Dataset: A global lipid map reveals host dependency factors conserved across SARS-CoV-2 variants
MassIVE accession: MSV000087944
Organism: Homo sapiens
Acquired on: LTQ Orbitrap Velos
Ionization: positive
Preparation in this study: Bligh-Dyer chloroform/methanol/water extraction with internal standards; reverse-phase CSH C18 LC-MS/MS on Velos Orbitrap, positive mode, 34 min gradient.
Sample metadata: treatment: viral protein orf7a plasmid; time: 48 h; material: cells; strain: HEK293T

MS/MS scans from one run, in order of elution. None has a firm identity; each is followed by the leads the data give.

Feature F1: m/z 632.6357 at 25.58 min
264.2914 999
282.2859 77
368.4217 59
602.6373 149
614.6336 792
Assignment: Ion formula C42H82NO2+; adduct and structure open. A better scan would help confirm this. Much of the strong signal is not assigned to this ion.

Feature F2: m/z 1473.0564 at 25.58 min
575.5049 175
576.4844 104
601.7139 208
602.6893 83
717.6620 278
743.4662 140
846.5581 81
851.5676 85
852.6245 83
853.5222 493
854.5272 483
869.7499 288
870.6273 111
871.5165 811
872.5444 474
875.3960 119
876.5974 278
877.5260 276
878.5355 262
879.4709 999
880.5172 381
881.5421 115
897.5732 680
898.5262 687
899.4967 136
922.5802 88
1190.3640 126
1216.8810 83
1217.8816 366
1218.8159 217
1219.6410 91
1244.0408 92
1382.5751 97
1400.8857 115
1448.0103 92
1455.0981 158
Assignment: Tentative composition C81H152NO17P2+. Much of the strong signal is not assigned to this ion.

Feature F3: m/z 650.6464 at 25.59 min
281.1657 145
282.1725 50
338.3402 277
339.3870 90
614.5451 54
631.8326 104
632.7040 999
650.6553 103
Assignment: Tentative composition C42H84NO3+. A better scan would help confirm this. Much of the strong signal is not assigned to this ion.

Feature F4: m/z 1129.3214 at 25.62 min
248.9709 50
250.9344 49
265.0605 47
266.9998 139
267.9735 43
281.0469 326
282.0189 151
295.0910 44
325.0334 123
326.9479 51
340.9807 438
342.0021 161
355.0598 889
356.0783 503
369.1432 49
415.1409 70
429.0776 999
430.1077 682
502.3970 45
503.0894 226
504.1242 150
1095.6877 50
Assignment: Reads as siloxane background ion. A better scan would help confirm this. Estimated probability 0.93.

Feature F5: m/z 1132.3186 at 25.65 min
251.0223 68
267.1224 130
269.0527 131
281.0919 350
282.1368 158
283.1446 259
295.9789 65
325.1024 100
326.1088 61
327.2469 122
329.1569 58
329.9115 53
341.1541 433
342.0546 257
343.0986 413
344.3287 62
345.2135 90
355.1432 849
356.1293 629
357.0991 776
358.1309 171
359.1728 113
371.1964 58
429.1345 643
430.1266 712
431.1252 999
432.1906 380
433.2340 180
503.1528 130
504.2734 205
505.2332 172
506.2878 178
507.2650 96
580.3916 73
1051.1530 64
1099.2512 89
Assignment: Reads as siloxane background ion. A better scan would help confirm this. Estimated probability 0.93.

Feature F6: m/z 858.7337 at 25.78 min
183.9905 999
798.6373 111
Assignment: Tentative composition C50H101NO7P+. A better scan would help confirm this.

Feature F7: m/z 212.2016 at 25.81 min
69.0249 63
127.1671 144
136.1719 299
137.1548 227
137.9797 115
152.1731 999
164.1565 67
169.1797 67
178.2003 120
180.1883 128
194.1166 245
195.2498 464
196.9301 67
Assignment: Tentative composition C13H26NO+. Much of the strong signal is not assigned to this ion.

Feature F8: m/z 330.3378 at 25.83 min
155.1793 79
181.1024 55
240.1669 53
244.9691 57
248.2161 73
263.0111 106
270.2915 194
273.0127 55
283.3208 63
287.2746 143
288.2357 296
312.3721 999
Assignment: Ion formula C20H44NO2+; adduct and structure open. Much of the strong signal is not assigned to this ion.
